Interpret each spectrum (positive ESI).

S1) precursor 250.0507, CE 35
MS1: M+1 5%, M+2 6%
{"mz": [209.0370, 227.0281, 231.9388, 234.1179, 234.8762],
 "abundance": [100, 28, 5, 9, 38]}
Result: Likely inorganic or metal-containing ion. This scan alone may not settle the call. (p = 0.78). Retention 648 s.

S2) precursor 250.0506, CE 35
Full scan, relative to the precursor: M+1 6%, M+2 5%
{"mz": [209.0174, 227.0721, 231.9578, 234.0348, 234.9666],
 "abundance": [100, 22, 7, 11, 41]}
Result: Likely inorganic or metal-containing ion. This scan alone may not settle the call. (p = 0.78). Retention 650 s.

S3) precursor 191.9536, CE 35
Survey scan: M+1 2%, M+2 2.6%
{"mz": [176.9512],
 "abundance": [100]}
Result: Likely inorganic or metal-containing ion. This scan alone may not settle the call. (p = 0.78). Retention 652 s.

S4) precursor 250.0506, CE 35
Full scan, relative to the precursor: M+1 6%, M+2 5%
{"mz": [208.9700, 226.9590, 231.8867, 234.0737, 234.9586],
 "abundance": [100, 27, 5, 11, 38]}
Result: Likely inorganic or metal-containing ion. (p = 0.65). Retention 653 s.

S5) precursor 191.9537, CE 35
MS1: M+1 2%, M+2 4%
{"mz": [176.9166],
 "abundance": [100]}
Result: Likely inorganic or metal-containing ion. This scan alone may not settle the call. (p = 0.78). Retention 655 s.

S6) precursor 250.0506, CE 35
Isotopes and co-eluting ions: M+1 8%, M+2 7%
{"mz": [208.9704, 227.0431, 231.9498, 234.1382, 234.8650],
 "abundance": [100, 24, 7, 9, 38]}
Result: Likely inorganic or metal-containing ion. (p = 0.80). Retention 655 s.

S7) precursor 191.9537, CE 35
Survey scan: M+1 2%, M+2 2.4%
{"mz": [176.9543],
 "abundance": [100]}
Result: Likely inorganic or metal-containing ion. This scan alone may not settle the call. (p = 0.77). Retention 658 s.

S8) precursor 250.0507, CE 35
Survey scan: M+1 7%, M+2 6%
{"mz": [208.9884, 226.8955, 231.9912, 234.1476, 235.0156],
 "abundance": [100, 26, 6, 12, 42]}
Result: Likely inorganic or metal-containing ion. This scan alone may not settle the call. (p = 0.78). Retention 658 s.

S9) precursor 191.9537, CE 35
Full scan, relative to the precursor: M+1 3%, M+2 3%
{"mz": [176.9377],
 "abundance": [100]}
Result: Likely inorganic or metal-containing ion. This scan alone may not settle the call. (p = 0.78). Retention 660 s.

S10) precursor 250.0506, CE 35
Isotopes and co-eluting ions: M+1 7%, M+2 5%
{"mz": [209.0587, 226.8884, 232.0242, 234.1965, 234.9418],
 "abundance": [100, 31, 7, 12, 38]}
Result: Likely inorganic or metal-containing ion. This scan alone may not settle the call. (p = 0.78). Retention 661 s.

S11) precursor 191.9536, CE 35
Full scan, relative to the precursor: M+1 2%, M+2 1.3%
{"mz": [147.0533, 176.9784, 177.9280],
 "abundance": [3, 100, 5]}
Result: Likely inorganic or metal-containing ion. This scan alone may not settle the call. (p = 0.78). Retention 662 s.

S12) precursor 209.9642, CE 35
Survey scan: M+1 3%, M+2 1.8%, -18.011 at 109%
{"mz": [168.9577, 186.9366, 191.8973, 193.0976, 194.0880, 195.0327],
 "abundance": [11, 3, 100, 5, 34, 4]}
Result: Likely inorganic or metal-containing ion. This scan alone may not settle the call. (p = 0.78). Retention 663 s.

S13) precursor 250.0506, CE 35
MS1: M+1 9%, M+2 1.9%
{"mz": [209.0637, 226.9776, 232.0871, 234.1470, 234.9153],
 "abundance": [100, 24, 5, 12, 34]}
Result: Likely inorganic or metal-containing ion. This scan alone may not settle the call. (p = 0.78). Retention 663 s.

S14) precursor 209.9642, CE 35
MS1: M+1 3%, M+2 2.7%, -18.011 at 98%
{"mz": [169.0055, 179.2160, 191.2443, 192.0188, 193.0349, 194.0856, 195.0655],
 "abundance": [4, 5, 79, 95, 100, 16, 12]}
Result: Likely inorganic or metal-containing ion. This scan alone may not settle the call. (p = 0.78). Retention 665 s.

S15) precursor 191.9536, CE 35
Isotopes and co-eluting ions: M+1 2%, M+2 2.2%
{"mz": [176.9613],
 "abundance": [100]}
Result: Likely inorganic or metal-containing ion. This scan alone may not settle the call. (p = 0.78). Retention 665 s.

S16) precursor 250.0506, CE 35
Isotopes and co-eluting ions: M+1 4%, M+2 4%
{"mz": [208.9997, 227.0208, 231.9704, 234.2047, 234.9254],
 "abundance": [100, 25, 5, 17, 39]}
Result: Likely inorganic or metal-containing ion. This scan alone may not settle the call. (p = 0.78). Retention 666 s.

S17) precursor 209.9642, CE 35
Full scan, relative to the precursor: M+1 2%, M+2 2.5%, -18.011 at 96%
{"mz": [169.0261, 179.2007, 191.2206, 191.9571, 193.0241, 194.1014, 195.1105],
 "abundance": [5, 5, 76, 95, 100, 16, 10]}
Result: Likely inorganic or metal-containing ion. This scan alone may not settle the call. (p = 0.78). Retention 667 s.

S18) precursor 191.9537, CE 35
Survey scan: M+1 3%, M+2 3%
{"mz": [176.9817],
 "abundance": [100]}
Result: Likely inorganic or metal-containing ion. This scan alone may not settle the call. (p = 0.78). Retention 668 s.

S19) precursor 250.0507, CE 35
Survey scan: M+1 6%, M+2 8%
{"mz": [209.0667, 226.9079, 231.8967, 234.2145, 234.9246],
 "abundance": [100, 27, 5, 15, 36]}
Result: Likely inorganic or metal-containing ion. This scan alone may not settle the call. (p = 0.78). Retention 668 s.

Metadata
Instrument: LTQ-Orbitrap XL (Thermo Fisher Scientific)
Sample metadata: a blank or control run
Project: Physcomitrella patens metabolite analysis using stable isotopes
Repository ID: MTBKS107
